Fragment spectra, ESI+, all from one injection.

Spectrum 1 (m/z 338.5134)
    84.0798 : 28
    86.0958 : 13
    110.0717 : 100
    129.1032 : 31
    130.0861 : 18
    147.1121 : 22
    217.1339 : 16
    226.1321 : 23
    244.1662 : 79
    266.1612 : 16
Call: Fragments with one fitting formula: 129.1032 C6H13N2O+, 86.0958 C5H12N+, 84.0798 C5H10N+. Possible markers: 84.0798 (lysine or pipecolate immonium). Formula: undetermined. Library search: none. It comes off at 2.2 min.

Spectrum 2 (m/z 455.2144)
    84.0812 : 13 "C5H10N+"
    86.0620 : 14
    86.0942 : 22
    127.0869 : 60 "C6H11N2O+"
    129.1061 : 15
    136.0788 : 18
    155.0811 : 58 "C7H11N2O2+"
    215.1379 : 100 "C10H19N2O3+"
    216.1435 : 16
    268.1295 : 17 "C12H18N3O4+"
Call: Best ion formula, uncertain: C20H31N4O8+. A better scan would help confirm this. It comes off at 2.2 min.

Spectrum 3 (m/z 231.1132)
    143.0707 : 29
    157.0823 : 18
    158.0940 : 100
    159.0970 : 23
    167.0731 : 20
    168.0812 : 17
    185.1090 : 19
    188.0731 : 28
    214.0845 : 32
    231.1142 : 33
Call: Ion C13H15N2O2+, likely [M+H]+ of C13H14N2O2; structure open. Much of the strong signal is not assigned to this ion. It comes off at 2.2 min.

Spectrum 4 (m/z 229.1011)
    125.0709 : 9 "C6H9N2O+"
    130.0651 : 4 "C9H8N+ (loss of CH9NO2S)"
    153.1013 : 5 "C8H13N2O+ (loss of C2H4OS)"
    158.0961 : 22
    168.0771 : 4
    181.0979 : 100 "C9H13N2O2+ (loss of CH4S)"
    182.1002 : 9
    188.0714 : 4
    214.0887 : 10
    229.1015 : 6 "C10H17N2O2S+ (precursor)"
Call: [M+H]+ of C10H16N2O2S; a weak lead is cyclo(methionylpropyl), CSCCC1NC(=O)C2CCCN2C1=O or something close to it. It comes off at 2.2 min.
Possible structures for C10H16N2O2S [M+H]+ (probability): cyclo(methionylpropyl), CSCCC1NC(=O)C2CCCN2C1=O (62%) | something else (38%)

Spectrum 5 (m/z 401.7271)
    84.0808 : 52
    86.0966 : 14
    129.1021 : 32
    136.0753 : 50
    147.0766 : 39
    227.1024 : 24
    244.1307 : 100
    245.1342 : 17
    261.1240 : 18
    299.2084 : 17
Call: Fragments with one fitting formula: 86.0966 C5H12N+, 84.0808 C5H10N+. Possible markers: 84.0808 (lysine or pipecolate immonium). Formula: undetermined. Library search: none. It comes off at 2.2 min.

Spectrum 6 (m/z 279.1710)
    86.0961 : 100 "C5H12N+"
    120.0804 : 64 "C8H10N+"
    129.0702 : 7 "C10H9+"
    136.0741 : 17
    156.0807 : 15
    157.0822 : 15
    166.0869 : 22 "C9H12NO2+"
    167.0922 : 7
    249.1651 : 8
    279.1697 : 22 "C15H23N2O3+ (precursor)"
Call: [M+H]+ of C15H22N2O3; a weak lead is H-Ile-Phe, CCC(C)C(N)C(=O)NC(Cc1ccccc1)C(=O)O or something close to it. It comes off at 2.5 min.
Possible structures for C15H22N2O3 [M+H]+ (probability): H-Ile-Phe, CCC(C)C(N)C(=O)NC(Cc1ccccc1)C(=O)O (31%) | H-Leu-Phe-OH, CC(C)CC(N)C(=O)NC(Cc1ccccc1)C(=O)O (16%) | something else (53%)

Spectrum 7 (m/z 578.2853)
    120.0472 : 61 "C4H10NOS+"
    229.1553 : 100 "C11H21N2O3+"
    314.1715 : 72 "C14H24N3O5+"
    332.1281 : 44 "C13H22N3O5S+"
    350.1390 : 93 "C13H24N3O6S+"
    376.1921 : 64
    419.7177 : 31
    575.2827 : 39
    576.2988 : 34
    578.2854 : 52 "C24H44N5O9S+ (precursor)"
Call: Ion C24H44N5O9S+, likely [M+H]+ of C24H43N5O9S; structure open. It comes off at 2.2 min.
Possible structures for C24H43N5O9S [M+H]+ (probability): CC(C)CC(NC(=O)C1CCCN1C(=O)C(CCS(C)=O)NC(=O)C(NC(=O)C(N)C(C)O)C(C)O)C(=O)O (in silico) (7%) | CCC(C)C(NC(=O)C1CCCN1C(=O)C(CCS(C)=O)NC(=O)C(NC(=O)C(N)C(C)O)C(C)O)C(=O)O (in silico) (3%) | something else (90%)

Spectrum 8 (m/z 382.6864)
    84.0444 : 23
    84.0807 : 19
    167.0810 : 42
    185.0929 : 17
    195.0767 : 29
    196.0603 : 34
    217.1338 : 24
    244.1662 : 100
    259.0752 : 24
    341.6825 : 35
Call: Fragments with one fitting formula: 84.0807 C5H10N+, 84.0444 C4H6NO+. Possible markers: 84.0807 (lysine or pipecolate immonium), 84.0444 (glutamate or glutamine fragment). Formula: undetermined. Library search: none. It comes off at 2.2 min.

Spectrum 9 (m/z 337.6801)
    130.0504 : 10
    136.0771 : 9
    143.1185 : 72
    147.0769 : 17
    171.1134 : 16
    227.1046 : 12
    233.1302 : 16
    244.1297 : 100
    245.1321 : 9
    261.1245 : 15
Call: Fragments with one fitting formula: 130.0504 C5H8NO3+. Formula: undetermined. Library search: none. It comes off at 2.3 min.

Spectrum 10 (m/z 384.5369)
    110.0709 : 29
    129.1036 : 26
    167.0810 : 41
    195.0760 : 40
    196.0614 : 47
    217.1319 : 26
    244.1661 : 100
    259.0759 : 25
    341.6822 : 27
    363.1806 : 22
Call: Fragments with one fitting formula: 129.1036 C6H13N2O+. Formula: undetermined. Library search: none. It comes off at 2.2 min.

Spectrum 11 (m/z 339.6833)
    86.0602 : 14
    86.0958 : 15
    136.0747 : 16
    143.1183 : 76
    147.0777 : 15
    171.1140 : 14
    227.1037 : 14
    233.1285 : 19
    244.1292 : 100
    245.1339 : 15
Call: Fragments with one fitting formula: 86.0958 C5H12N+, 86.0602 C4H8NO+. Formula: undetermined. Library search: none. It comes off at 2.3 min.

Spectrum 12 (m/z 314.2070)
    86.0956 : 14 "C5H12N+"
    112.1109 : 25 "C7H14N+"
    120.0807 : 11 "C8H10N+"
    155.1191 : 30 "C8H15N2O+"
    157.1306 : 10
    169.1300 : 22
    185.1259 : 10
    197.1284 : 29 "C10H17N2O2+"
    201.1236 : 100 "C9H17N2O3+"
    314.2059 : 27 "C15H28N3O4+ (precursor)"
Call: Ion formula C15H28N3O4+; adduct and structure open. Likely class: Carboxylic acids and derivatives. A better scan would help confirm this. It comes off at 2.4 min.

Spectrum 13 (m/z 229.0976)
    115.0533 : 9 "C9H7+"
    116.0562 : 4
    141.0578 : 3
    142.0647 : 5 "C10H8N+ (loss of C3H5NO2)"
    168.0674 : 9
    182.0849 : 8
    183.0921 : 100 "C12H11N2+ (loss of CH2O2)"
    184.0952 : 17
    188.0707 : 3
    229.0971 : 72 "C13H13N2O2+ (precursor)"
Call: [M+H]+ of C13H12N2O2, probably CC1=NC(C(=O)O)Cc2c1[nH]c1ccccc21. It comes off at 2.3 min.
Possible structures for C13H12N2O2 [M+H]+ (probability): CC1=NC(C(=O)O)Cc2c1[nH]c1ccccc21 (70%) | something else (30%)

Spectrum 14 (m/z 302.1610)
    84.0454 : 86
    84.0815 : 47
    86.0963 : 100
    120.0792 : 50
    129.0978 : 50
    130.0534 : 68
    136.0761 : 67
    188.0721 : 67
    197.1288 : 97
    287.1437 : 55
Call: Fragments with one fitting formula: 86.0963 C5H12N+, 84.0815 C5H10N+, 84.0454 C4H6NO+. Possible markers: 86.0963 (leucine or isoleucine immonium), 84.0815 (lysine or pipecolate immonium), 84.0454 (glutamate or glutamine fragment). Formula: undetermined. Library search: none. It comes off at 2.3 min.

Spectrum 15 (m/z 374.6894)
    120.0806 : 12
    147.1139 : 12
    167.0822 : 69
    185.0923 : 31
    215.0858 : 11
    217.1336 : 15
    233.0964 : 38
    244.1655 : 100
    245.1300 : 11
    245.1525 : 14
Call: Fragments with one fitting formula: 120.0806 C8H10N+. Formula: undetermined. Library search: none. It comes off at 2.4 min.

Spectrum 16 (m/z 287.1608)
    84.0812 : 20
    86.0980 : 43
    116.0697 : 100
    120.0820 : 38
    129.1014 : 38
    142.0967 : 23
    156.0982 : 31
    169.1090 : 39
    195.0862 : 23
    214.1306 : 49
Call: Neutral losses: C8H13NO5 to 84.0812. Fragments with one fitting formula: 120.0820 C8H10N+, 116.0697 C5H10NO2+, 84.0812 C5H10N+. Possible markers: 120.0820 (phenylalanine immonium), 84.0812 (lysine or pipecolate immonium). Formula: undetermined. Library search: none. It comes off at 2.4 min.

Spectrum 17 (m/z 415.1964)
    84.0804 : 36 "C5H10N+"
    86.0588 : 28
    86.0967 : 30 "C5H12N+"
    102.0548 : 25 "C4H8NO2+"
    110.0721 : 51 "C5H8N3+"
    136.0763 : 100 "C8H10NO+"
    227.1148 : 42 "C9H15N4O3+"
    229.1566 : 20 "C11H21N2O3+"
    239.1005 : 32
    247.1097 : 53 "C13H15N2O3+"
Call: Ion C21H27N4O5+, likely [M+H]+ of C21H26N4O5; structure open. A better scan would help confirm this. It comes off at 2.2 min.

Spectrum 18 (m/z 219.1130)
    91.0530 : 6
    93.0698 : 10 "C7H9+"
    103.0557 : 9
    112.0878 : 6
    120.0803 : 100 "C8H10N+ (loss of C4H5NO2)"
    121.0834 : 12
    128.0613 : 14 "C10H8+•"
    146.0961 : 11 "C10H12N+ (loss of C2H3NO2)"
    191.1175 : 21 "C11H15N2O+ (loss of CO)"
    219.1122 : 45 "C12H15N2O2+ (precursor)"
Call: [M+H]+ of C12H14N2O2; a weak lead is Cyclo(L-Phe-Ala), CC1NC(=O)C(Cc2ccccc2)NC1=O or something close to it. It comes off at 2.3 min.
Possible structures for C12H14N2O2 [M+H]+ (probability): Cyclo(L-Phe-Ala), CC1NC(=O)C(Cc2ccccc2)NC1=O (50%) | something else (50%)

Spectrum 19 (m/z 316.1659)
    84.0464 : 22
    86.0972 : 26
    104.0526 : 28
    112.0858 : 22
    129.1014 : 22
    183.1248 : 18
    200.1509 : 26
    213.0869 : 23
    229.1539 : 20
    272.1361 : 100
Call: Fragments with one fitting formula: 86.0972 C5H12N+. Possible markers: 86.0972 (leucine or isoleucine immonium). Formula: undetermined. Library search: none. It comes off at 2.3 min.

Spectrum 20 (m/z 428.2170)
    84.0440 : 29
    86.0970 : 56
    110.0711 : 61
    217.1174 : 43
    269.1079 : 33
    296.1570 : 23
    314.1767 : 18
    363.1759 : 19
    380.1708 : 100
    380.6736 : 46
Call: Fragments with one fitting formula: 86.0970 C5H12N+, 84.0440 C4H6NO+. Possible markers: 86.0970 (leucine or isoleucine immonium), 84.0440 (glutamate or glutamine fragment). Formula: undetermined. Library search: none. It comes off at 2.3 min.

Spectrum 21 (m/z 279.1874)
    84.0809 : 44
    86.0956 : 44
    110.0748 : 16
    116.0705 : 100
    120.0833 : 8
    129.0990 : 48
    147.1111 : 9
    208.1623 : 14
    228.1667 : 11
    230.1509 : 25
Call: Best ion formula, uncertain: C19H23N2+. A better scan would help confirm this. Much of the strong signal is not assigned to this ion. It comes off at 2.2 min.

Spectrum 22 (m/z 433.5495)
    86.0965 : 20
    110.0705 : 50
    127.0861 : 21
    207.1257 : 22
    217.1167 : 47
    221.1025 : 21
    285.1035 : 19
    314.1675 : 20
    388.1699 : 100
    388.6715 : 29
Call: Fragments with one fitting formula: 86.0965 C5H12N+. Possible markers: 86.0965 (leucine or isoleucine immonium). Formula: undetermined. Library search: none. It comes off at 2.2 min.

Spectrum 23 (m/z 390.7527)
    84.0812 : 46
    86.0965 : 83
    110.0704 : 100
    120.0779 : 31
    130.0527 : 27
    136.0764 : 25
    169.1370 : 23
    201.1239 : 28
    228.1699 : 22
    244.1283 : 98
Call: Fragments with one fitting formula: 136.0764 C8H10NO+, 86.0965 C5H12N+, 84.0812 C5H10N+. Possible markers: 136.0764 (tyrosine immonium), 86.0965 (leucine or isoleucine immonium), 84.0812 (lysine or pipecolate immonium). Formula: undetermined. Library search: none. It comes off at 2.4 min.

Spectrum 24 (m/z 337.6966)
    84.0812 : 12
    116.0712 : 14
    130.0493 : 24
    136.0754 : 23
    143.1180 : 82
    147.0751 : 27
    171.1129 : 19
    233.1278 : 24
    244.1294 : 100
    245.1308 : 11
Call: Fragments with one fitting formula: 116.0712 C5H10NO2+, 84.0812 C5H10N+. Formula: undetermined. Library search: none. It comes off at 2.3 min.

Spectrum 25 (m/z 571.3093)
    86.0610 : 7 "C4H8NO+"
    86.0965 : 9 "C5H12N+"
    110.0715 : 6 "C5H8N3+"
    171.0770 : 5 "C7H11N2O3+"
    213.0864 : 9 "C9H13N2O4+"
    215.1406 : 20 "C10H19N2O3+"
    230.1138 : 100 "C9H16N3O4+"
    231.1158 : 13
    243.1354 : 13
    342.2032 : 7 "C16H28N3O5+"
Call: Best ion formula, uncertain: C25H43N6O9+. It comes off at 2.2 min.
Possible structures for C25H42N6O9 [M+H]+ (probability): CCC(C)C(NC(=O)C(N)CCC(=O)O)C(=O)NC(C(=O)N1CCCC1C(=O)NC(CC(N)=O)C(=O)O)C(C)C (29%) | something else (71%)

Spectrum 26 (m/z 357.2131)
    84.0446 : 50 "C4H6NO+"
    84.0797 : 34 "C5H10N+"
    86.0970 : 87 "C5H12N+"
    102.0559 : 35 "C4H8NO2+"
    110.0702 : 23 "C5H8N3+"
    129.1023 : 100 "C6H13N2O+"
    136.0764 : 33 "C8H10NO+"
    148.0621 : 66 "C8H8N2O+•"
    226.1198 : 45 "C10H16N3O3+"
    339.1989 : 32
Call: Ion C16H29N4O5+, likely [M+H]+ of C16H28N4O5; structure open. It comes off at 2.3 min.

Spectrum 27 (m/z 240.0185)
    86.0964 : 6 "C5H12N+"
    88.0219 : 13 "C3H6NS+"
    88.0405 : 7 "C3H6NO2+"
    112.0205 : 7 "C5H6NS+"
    114.0371 : 8 "C5H8NS+"
    158.0269 : 28 "C6H8NO2S+ (loss of CH6S2)"
    160.0425 : 100 "C6H10NO2S+ (loss of CH4S2)"
    161.0448 : 5
    192.0149 : 43 "C6H10NO2S2+ (loss of CH4S)"
    240.0194 : 23 "C7H14NO2S3+ (precursor)"
Call: Ion C7H14NO2S3+, likely [M+H]+ of C7H13NO2S3; structure open. It comes off at 2.3 min.

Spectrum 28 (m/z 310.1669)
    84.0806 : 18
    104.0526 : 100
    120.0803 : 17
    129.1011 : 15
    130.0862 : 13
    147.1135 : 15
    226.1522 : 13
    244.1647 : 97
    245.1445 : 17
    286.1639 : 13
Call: Fragments with one fitting formula: 84.0806 C5H10N+. Possible markers: 84.0806 (lysine or pipecolate immonium). Formula: undetermined. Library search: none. It comes off at 2.4 min.

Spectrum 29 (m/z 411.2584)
    84.0807 : 8 "C5H10N+"
    86.0964 : 12 "C5H12N+"
    153.1018 : 33 "C8H13N2O+"
    169.1319 : 16
    181.0941 : 9 "C4H13N4O4+"
    197.1292 : 30 "C10H17N2O2+"
    215.1382 : 100 "C10H19N2O3+"
    216.1436 : 8
    298.1738 : 44
    411.2574 : 20 "C20H35N4O5+ (precursor)"
Call: Ion C20H35N4O5+, likely [M+H]+ of C20H34N4O5; structure open. It comes off at 2.4 min.

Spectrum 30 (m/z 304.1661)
    86.0974 : 31 "C5H12N+"
    132.0828 : 33
    144.0802 : 47 "C10H10N+"
    146.0604 : 32 "C9H8NO+"
    159.0921 : 81 "C10H11N2+"
    188.0699 : 85 "C11H10NO2+"
    197.1300 : 26 "C10H17N2O2+"
    205.0970 : 100 "C11H13N2O2+ (loss of C5H9NO)"
    244.1285 : 25
    287.1408 : 35 "C16H19N2O3+ (loss of NH3)"
Call: [M+H]+ of C16H21N3O3; a weak lead is tryptophylvaline, CC(C)C(NC(=O)C(N)Cc1c[nH]c2ccccc12)C(=O)O or something close to it. It comes off at 2.3 min.
Possible structures for C16H21N3O3 [M+H]+ (probability): tryptophylvaline, CC(C)C(NC(=O)C(N)Cc1c[nH]c2ccccc12)C(=O)O (53%) | Val-trp, CC(C)C(N)C(=O)NC(Cc1c[nH]c2ccccc12)C(=O)O (11%) | something else (36%)

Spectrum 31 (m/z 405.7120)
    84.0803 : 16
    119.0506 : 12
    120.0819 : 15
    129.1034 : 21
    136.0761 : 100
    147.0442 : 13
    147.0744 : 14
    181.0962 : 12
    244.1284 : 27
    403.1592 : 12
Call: Fragments with one fitting formula: 129.1034 C6H13N2O+, 120.0819 C8H10N+, 84.0803 C5H10N+. Possible markers: 120.0819 (phenylalanine immonium), 84.0803 (lysine or pipecolate immonium). Formula: undetermined. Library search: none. It comes off at 2.2 min.

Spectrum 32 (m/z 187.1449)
    84.0809 : 100 "C5H10N+"
    86.0954 : 77 "C5H12N+"
    87.1013 : 6
    118.0689 : 7
    129.0790 : 10
    129.1030 : 35 "C6H13N2O+ (loss of C3H6O)"
    145.9323 : 6
    147.1157 : 14
    169.0417 : 6
    187.1466 : 6
Call: Ion formula C9H19N2O2+; adduct and structure open. A better scan would help confirm this. It comes off at 2.3 min.

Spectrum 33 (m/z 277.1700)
    86.0959 : 100 "C5H12N+"
    110.0729 : 10
    120.0798 : 16 "C8H10N+"
    130.0468 : 7
    143.0742 : 9
    156.0795 : 9
    166.0878 : 18
    211.1463 : 15
    243.1415 : 7
    244.1249 : 6
Call: Best ion formula, uncertain: C19H21N2+. It comes off at 2.4 min.

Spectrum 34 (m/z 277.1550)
    84.0440 : 32 "C4H6NO+"
    86.0968 : 100 "C5H12N+"
    120.0785 : 29
    130.0494 : 40 "C5H8NO3+"
    136.0753 : 66 "C8H10NO+"
    171.1132 : 24 "C8H15N2O2+"
    183.1483 : 21
    211.1412 : 88
    244.1269 : 48
    277.1536 : 59 "C15H21N2O3+ (precursor)"
Call: [M+H]+ of C15H20N2O3; a weak lead is Cyclo(Tyr-Leu), CC(C)CC1NC(=O)C(Cc2ccc(O)cc2)NC1=O or something close to it. It comes off at 2.4 min.
Possible structures for C15H20N2O3 [M+H]+ (probability): Cyclo(Tyr-Leu), CC(C)CC1NC(=O)C(Cc2ccc(O)cc2)NC1=O (42%) | CCC(C)C1NC(=O)C(Cc2ccc(O)cc2)NC1=O (11%) | something else (47%)

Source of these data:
Organism listed for the study: Homo sapiens
Acquired on: maXis
Preparation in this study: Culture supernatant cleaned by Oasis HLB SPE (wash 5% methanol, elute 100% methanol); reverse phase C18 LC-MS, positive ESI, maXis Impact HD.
Extract: SPE, 100% methanol elution
Setting: anaerobic
Strain: Fusobacterium nucleatum CTI-01
Method: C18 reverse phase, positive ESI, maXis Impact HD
Medium: reinforced clostridial medium
Material: culture supernatant
Study: HMP cultures full set
